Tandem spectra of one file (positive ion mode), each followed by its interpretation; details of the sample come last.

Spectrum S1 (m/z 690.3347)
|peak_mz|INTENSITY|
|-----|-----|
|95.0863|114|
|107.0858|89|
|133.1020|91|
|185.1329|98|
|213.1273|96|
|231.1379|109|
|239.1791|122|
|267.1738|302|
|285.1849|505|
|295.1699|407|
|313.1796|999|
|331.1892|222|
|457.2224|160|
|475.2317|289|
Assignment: Best ion formula, uncertain: C32H52NO15+. This ion alone may not settle the call. Confidence 0.87. Retention 5.4 min.
Fragment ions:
- m/z 95.0863 C7H11+
- m/z 107.0858 C8H11+
- m/z 133.1020 C10H13+
- m/z 185.1329 C14H17+
- m/z 213.1273 C15H17O+
- m/z 231.1379 C15H19O2+
- m/z 239.1791 C18H23+
- m/z 267.1738 C19H23O+
- m/z 285.1849 C19H25O2+
- m/z 295.1699 C20H23O2+
- m/z 313.1796 C20H25O3+

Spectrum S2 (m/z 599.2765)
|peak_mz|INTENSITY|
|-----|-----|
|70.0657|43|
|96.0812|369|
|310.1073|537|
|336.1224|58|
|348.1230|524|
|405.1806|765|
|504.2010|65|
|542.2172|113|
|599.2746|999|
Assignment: Candidate ion formulas, none certain: C35H39N2O7+ 0.09. Low-mass fragments fit 96.0812 C6H10N+, 70.0657 C4H8N+. Retention 5.4 min.

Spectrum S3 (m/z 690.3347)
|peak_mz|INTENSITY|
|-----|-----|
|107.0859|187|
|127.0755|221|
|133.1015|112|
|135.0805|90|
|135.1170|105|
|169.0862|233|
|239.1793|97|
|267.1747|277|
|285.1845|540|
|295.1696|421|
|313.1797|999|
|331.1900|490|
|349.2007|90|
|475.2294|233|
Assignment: Best ion formula, uncertain: C32H52NO15+. This ion alone may not settle the call. Confidence 0.82. Retention 5.4 min.
Fragment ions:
- m/z 107.0859 C8H11+
- m/z 127.0755 C7H11O2+
- m/z 133.1015 C10H13+
- m/z 135.0805 C9H11O+
- m/z 135.1170 C10H15+
- m/z 169.0862 C9H13O3+
- m/z 239.1793 C18H23+
- m/z 267.1747 C19H23O+
- m/z 285.1845 C19H25O2+
- m/z 295.1696 C20H23O2+
- m/z 313.1797 C20H25O3+
- m/z 331.1900 C20H27O4+
- m/z 349.2007 C20H29O5+

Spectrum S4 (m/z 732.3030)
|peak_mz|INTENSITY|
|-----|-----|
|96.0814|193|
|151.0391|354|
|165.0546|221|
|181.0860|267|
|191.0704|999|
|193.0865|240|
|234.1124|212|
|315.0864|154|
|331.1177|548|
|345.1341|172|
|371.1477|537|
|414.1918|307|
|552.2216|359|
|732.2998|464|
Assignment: Low-mass fragments fit 96.0814 C6H10N+. Retention 5.4 min.

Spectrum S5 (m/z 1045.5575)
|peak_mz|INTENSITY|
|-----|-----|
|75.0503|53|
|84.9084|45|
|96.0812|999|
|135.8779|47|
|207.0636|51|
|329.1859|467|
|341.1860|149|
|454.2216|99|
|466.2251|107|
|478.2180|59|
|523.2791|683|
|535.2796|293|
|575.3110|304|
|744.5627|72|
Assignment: Composition C52H85O21+; not identified further. A better scan would help confirm this. Some main peaks are unassigned, so the spectrum may be mixed. Retention 5.4 min.

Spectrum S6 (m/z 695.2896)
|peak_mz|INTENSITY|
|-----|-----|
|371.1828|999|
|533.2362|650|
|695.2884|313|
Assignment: C32H48NaO15+; most likely C32H48O15 as [M+Na]+. No structure assigned. Likely class: Prenol lipids. Confidence 0.78. Retention 5.4 min.
Fragment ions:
- m/z 371.1828 C20H28NaO5+
- m/z 533.2362 C26H38NaO10+
- m/z 695.2884 precursor

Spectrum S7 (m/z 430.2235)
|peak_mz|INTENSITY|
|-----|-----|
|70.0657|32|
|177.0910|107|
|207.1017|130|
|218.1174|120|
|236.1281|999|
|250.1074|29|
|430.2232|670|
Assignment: Candidate ion formulas, none certain: C24H32NO6+ 0.51. If C24H32NO6+: main product ions: 236.1281 C13H18NO3+, 218.1174 C13H16NO2+, 207.1017 C12H15O3+, 177.0910 C11H13O2+. Retention 5.4 min.

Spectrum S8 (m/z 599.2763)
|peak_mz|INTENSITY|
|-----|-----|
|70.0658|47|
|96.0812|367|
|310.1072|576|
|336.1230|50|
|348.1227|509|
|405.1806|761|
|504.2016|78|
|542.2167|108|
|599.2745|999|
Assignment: Candidate ion formulas, none certain: C35H39N2O7+ 0.13. Low-mass fragments fit 96.0812 C6H10N+, 70.0658 C4H8N+. Retention 5.4 min.

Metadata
Species: Areca catechu
Instrument: Orbitrap Fusion
Study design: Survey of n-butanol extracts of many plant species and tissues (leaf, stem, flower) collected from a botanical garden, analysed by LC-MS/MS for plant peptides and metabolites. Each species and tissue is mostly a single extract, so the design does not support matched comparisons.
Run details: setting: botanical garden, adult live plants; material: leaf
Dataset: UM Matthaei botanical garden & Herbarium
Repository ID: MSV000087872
